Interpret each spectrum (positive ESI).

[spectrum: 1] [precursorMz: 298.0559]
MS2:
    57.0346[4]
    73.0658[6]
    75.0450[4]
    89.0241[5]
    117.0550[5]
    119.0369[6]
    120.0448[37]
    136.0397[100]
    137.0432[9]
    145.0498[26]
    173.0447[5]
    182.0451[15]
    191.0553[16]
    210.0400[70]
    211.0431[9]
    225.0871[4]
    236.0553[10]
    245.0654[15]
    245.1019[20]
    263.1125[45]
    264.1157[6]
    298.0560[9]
C12H12NO8+; most likely C12H11NO8 as [M+H]+. No structure assigned. Estimated probability 0.84. RT = 2.0 min.
Peak assignments: 57.0346 C3H5O+; 89.0241 C3H5O3+; 120.0448 C7H6NO+ (loss of C5H6O7); 136.0397 C7H6NO2+ (loss of C5H6O6); 145.0498 C6H9O4+ (loss of C6H3NO4); 173.0447 C7H9O5+ (loss of C5H3NO3); 182.0451 C8H8NO4+ (loss of C4H4O4); 210.0400 C9H8NO5+ (loss of C3H4O3); 236.0553 C11H10NO5+ (loss of CH2O3); 298.0560 C12H12NO8+ (precursor)

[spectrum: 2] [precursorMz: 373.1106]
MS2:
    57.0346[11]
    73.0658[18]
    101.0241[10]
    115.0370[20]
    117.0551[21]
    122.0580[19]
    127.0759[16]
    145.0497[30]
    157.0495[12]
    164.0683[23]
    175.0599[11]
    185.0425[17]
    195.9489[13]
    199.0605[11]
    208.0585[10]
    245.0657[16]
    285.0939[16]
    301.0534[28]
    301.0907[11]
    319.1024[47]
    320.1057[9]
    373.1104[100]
Fragments with one fitting formula: 117.0551 C5H9O3+, 101.0241 C4H5O3+, 73.0658 C4H9O+, 57.0346 C3H5O+. Ranked ion formulas (unconfirmed): C14H22NaO10+ (100% of fragment height). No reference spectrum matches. RT = 2.0 min

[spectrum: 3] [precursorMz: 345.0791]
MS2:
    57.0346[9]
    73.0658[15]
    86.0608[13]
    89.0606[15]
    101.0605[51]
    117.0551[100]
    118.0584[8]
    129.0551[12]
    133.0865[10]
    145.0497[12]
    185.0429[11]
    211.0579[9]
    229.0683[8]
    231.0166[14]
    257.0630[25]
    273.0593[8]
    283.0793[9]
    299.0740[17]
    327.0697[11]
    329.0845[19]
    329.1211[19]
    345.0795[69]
Tentative composition C12H18NaO10+. Estimated probability 0.56. RT = 2.0 min.
Peak assignments: 57.0346 C3H5O+; 73.0658 C4H9O+; 89.0606 C4H9O2+; 101.0605 C5H9O2+; 117.0551 C5H9O3+; 129.0551 C6H9O3+; 133.0865 C6H13O3+; 145.0497 C6H9O4+; 185.0429 C6H10NaO5+ (loss of C6H8O5); 211.0579 C8H12NaO5+ (loss of C4H6O5); 229.0683 C8H14NaO6+ (loss of C4H4O4); 257.0630 C9H14NaO7+ (loss of C3H4O3); 273.0593 C9H14NaO8+ (loss of C3H4O2); 283.0793 C11H16NaO7+ (loss of CH2O3); 299.0740 C11H16NaO8+ (loss of CH2O2); 327.0697 C12H16NaO9+ (loss of H2O); 345.0795 C12H18NaO10+ (precursor)

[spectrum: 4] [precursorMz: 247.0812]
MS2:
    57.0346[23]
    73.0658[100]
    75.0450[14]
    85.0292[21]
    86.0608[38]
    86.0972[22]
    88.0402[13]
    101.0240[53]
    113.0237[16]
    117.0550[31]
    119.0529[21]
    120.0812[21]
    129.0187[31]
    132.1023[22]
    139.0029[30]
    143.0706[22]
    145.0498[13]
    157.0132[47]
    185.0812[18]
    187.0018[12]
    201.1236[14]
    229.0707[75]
Precursor loses H2O to 229.0707, C6H10O4 to 101.0240, C6H10O5 to 85.0292. Fragments with one fitting formula: 120.0812 C8H10N+, 117.0550 C5H9O3+, 113.0237 C5H5O3+, 101.0240 C4H5O3+, 88.0402 C3H6NO2+, 86.0608 C4H8NO+, 85.0292 C4H5O2+, 75.0450 C3H7O2+, 73.0658 C4H9O+, 57.0346 C3H5O+. Possible markers: 120.0812 (phenylalanine immonium). No formula scored well. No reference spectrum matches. RT = 2.0 min

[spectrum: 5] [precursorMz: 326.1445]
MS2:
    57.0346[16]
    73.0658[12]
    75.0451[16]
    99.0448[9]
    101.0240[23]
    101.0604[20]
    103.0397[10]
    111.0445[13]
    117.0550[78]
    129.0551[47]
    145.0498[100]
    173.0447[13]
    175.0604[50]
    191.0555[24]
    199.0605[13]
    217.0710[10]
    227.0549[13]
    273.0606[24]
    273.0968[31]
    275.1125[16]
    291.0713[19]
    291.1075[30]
C12H24NO9+; most likely C12H20O9 as [M+NH4]+. No structure assigned. Estimated probability 0.88. RT = 2.0 min.
Peak assignments: 57.0346 C3H5O+; 73.0658 C4H9O+; 75.0451 C3H7O2+; 99.0448 C5H7O2+; 101.0240 C4H5O3+; 101.0604 C5H9O2+; 103.0397 C4H7O3+; 111.0445 C6H7O2+; 117.0550 C5H9O3+; 129.0551 C6H9O3+ (loss of C6H15NO6); 145.0498 C6H9O4+ (loss of C6H15NO5); 173.0447 C7H9O5+ (loss of C5H15NO4); 175.0604 C7H11O5+ (loss of C5H13NO4); 191.0555 C7H11O6+ (loss of C5H13NO3); 199.0605 C9H11O5+ (loss of C3H13NO4); 217.0710 C9H13O6+ (loss of C3H11NO3); 227.0549 C10H11O6+ (loss of C2H13NO3); 273.0968 C12H17O7+ (loss of 2 H2O + NH3); 291.1075 C12H19O8+ (loss of H2O + NH3)

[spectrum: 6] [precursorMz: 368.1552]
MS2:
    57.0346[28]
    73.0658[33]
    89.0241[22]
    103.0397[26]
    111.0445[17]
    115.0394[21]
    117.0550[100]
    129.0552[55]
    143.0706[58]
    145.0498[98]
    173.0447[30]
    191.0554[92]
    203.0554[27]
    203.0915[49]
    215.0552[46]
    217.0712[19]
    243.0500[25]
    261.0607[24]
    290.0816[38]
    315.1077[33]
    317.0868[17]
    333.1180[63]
Tentative composition C14H26NO10+. Estimated probability 0.75. RT = 2.0 min.
Peak assignments: 57.0346 C3H5O+; 73.0658 C4H9O+; 89.0241 C3H5O3+; 103.0397 C4H7O3+; 111.0445 C6H7O2+; 115.0394 C5H7O3+; 117.0550 C5H9O3+; 129.0552 C6H9O3+; 145.0498 C6H9O4+; 173.0447 C7H9O5+ (loss of C7H17NO5); 191.0554 C7H11O6+ (loss of C7H15NO4); 203.0554 C8H11O6+ (loss of C6H15NO4); 203.0915 C9H15O5+ (loss of C5H11NO5); 217.0712 C9H13O6+ (loss of C5H13NO4); 315.1077 C14H19O8+ (loss of 2 H2O + NH3); 333.1180 C14H21O9+ (loss of H2O + NH3)

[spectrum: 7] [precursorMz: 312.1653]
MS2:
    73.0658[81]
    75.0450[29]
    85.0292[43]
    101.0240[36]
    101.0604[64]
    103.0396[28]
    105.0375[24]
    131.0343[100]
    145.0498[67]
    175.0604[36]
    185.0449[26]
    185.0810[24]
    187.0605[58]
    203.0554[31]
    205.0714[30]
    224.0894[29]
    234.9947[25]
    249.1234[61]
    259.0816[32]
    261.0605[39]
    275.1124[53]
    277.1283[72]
C12H26NO8+; most likely C12H22O8 as [M+NH4]+. No structure assigned. Estimated probability 0.83. RT = 2.0 min.
Peak assignments: 73.0658 C4H9O+; 75.0450 C3H7O2+; 85.0292 C4H5O2+; 101.0240 C4H5O3+; 101.0604 C5H9O2+; 103.0396 C4H7O3+; 131.0343 C5H7O4+ (loss of C7H19NO4); 145.0498 C6H9O4+ (loss of C6H17NO4); 185.0810 C9H13O4+ (loss of C3H13NO4); 277.1283 C12H21O7+ (loss of H2O + NH3)

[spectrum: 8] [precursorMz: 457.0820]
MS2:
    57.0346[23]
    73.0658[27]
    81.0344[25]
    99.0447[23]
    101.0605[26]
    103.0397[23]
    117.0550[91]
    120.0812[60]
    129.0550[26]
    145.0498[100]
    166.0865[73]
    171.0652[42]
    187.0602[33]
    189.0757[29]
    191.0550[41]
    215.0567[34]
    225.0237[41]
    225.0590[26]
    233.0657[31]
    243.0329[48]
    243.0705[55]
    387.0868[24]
Fragments with one fitting formula: 120.0812 C8H10N+, 117.0550 C5H9O3+, 103.0397 C4H7O3+, 101.0605 C5H9O2+, 99.0447 C5H7O2+, 81.0344 C5H5O+, 73.0658 C4H9O+, 57.0346 C3H5O+. Possible markers: 120.0812 (phenylalanine immonium). No formula scored well. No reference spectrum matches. RT = 2.0 min

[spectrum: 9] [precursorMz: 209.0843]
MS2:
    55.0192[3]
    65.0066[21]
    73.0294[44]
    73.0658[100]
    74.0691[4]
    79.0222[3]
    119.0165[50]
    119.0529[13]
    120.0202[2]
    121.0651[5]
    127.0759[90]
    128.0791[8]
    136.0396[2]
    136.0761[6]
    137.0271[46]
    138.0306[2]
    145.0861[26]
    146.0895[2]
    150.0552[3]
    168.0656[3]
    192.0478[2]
Tentative composition C8H17O4S+. Estimated probability 0.51. RT = 2.0 min.
Peak assignments: 65.0066 CH5OS+ (loss of C7H12O3); 73.0294 C3H5O2+ (loss of C5H12O2S); 73.0658 C4H9O+ (loss of C4H8O3S); 119.0165 C4H7O2S+ (loss of C4H10O2); 119.0529 C5H11OS+ (loss of C3H6O3); 121.0651 C8H9O+ (loss of H8O3S); 127.0759 C7H11O2+ (loss of CH6O2S); 137.0271 C4H9O3S+ (loss of C4H8O); 145.0861 C7H13O3+ (loss of CH4OS)

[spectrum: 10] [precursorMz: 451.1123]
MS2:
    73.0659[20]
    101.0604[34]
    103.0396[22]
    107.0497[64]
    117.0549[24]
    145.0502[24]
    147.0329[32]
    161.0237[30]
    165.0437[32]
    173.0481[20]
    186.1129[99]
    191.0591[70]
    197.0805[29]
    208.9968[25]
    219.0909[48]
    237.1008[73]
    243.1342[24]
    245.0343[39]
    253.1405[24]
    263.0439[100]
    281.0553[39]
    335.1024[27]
Fragments with one fitting formula: 117.0549 C5H9O3+, 103.0396 C4H7O3+, 101.0604 C5H9O2+, 73.0659 C4H9O+. Ranked ion formulas (unconfirmed): C16H24N2O11P+ (100% of fragment height). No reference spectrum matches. RT = 2.0 min

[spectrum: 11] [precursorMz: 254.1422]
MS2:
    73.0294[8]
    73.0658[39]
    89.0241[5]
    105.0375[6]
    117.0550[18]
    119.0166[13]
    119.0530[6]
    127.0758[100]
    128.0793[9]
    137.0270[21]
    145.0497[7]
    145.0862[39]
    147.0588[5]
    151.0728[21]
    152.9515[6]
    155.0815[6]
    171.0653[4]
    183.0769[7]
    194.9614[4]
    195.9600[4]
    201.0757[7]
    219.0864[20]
Fragments with one fitting formula: 73.0658 C4H9O+. Ranked ion formulas (unconfirmed): C10H24NO4S+ (61% of fragment height). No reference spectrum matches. RT = 2.0 min

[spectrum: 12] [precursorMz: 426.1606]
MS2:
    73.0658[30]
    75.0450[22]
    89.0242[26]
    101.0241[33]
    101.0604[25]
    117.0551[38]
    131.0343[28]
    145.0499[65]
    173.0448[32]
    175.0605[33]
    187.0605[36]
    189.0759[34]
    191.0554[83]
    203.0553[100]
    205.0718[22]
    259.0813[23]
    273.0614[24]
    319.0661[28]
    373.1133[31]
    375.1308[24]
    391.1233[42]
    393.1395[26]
Tentative composition C16H28NO12+. Estimated probability 0.56. RT = 2.0 min.
Peak assignments: 73.0658 C4H9O+; 75.0450 C3H7O2+; 89.0242 C3H5O3+; 101.0241 C4H5O3+; 101.0604 C5H9O2+; 117.0551 C5H9O3+; 131.0343 C5H7O4+; 145.0499 C6H9O4+; 173.0448 C7H9O5+; 175.0605 C7H11O5+; 187.0605 C8H11O5+; 189.0759 C8H13O5+; 191.0554 C7H11O6+; 203.0553 C8H11O6+; 205.0718 C8H13O6+; 259.0813 C11H15O7+ (loss of C5H13NO5); 373.1133 C16H21O10+ (loss of 2 H2O + NH3); 391.1233 C16H23O11+ (loss of H2O + NH3)

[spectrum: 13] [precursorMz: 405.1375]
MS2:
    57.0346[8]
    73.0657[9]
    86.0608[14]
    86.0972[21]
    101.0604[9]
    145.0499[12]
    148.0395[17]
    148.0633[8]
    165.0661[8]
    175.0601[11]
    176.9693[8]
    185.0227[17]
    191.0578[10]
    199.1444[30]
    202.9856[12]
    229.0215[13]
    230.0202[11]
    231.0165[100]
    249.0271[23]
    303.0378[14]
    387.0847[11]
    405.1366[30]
Fragments with one fitting formula: 101.0604 C5H9O2+, 86.0972 C5H12N+, 86.0608 C4H8NO+, 73.0657 C4H9O+, 57.0346 C3H5O+. Possible markers: 86.0972 (leucine or isoleucine immonium). No formula scored well. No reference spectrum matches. RT = 2.0 min

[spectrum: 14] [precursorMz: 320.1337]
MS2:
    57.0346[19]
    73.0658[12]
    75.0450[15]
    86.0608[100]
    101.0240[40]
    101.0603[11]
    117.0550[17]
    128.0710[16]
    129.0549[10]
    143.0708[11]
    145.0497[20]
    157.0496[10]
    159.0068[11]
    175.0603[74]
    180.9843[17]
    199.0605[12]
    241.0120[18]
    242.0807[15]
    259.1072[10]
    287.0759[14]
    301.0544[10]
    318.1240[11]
C13H22NO8+; most likely C13H21NO8 as [M+H]+. No structure assigned. Estimated probability 0.82. RT = 2.0 min.
Peak assignments: 57.0346 C3H5O+; 73.0658 C4H9O+; 75.0450 C3H7O2+; 86.0608 C4H8NO+; 101.0240 C4H5O3+; 101.0603 C5H9O2+; 117.0550 C5H9O3+; 128.0710 C6H10NO2+ (loss of C7H12O6); 129.0549 C6H9O3+ (loss of C7H13NO5); 145.0497 C6H9O4+ (loss of C7H13NO4); 157.0496 C7H9O4+ (loss of C6H13NO4); 175.0603 C7H11O5+ (loss of C6H11NO3); 199.0605 C9H11O5+ (loss of C4H11NO3); 242.0807 C11H14O6+•

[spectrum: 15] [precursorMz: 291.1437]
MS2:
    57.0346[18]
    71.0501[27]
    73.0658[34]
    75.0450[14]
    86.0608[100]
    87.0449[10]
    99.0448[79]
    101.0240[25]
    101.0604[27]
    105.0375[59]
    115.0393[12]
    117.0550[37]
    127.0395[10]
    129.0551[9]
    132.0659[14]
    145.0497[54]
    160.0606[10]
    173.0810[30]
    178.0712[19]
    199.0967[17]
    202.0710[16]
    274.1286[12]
C13H23O7+; most likely C13H22O7 as [M+H]+. No structure assigned. Estimated probability 0.80. RT = 2.0 min.
Peak assignments: 57.0346 C3H5O+; 71.0501 C4H7O+; 73.0658 C4H9O+; 75.0450 C3H7O2+; 87.0449 C4H7O2+; 99.0448 C5H7O2+ (loss of C8H16O5); 101.0240 C4H5O3+ (loss of C9H18O4); 101.0604 C5H9O2+ (loss of C8H14O5); 115.0393 C5H7O3+ (loss of C8H16O4); 117.0550 C5H9O3+ (loss of C8H14O4); 127.0395 C6H7O3+ (loss of C7H16O4); 129.0551 C6H9O3+ (loss of C7H14O4); 145.0497 C6H9O4+ (loss of C7H14O3); 173.0810 C8H13O4+ (loss of C5H10O3); 199.0967 C10H15O4+ (loss of C3H8O3)

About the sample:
Species: Fusarium fujikuroi
MS platform: Q Exactive
Medium: high-nitrogen ICI medium (60 mM NH4NO3)
Treatment: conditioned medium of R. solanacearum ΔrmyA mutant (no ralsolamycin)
Material: culture extract
Project: Fusarium
Repository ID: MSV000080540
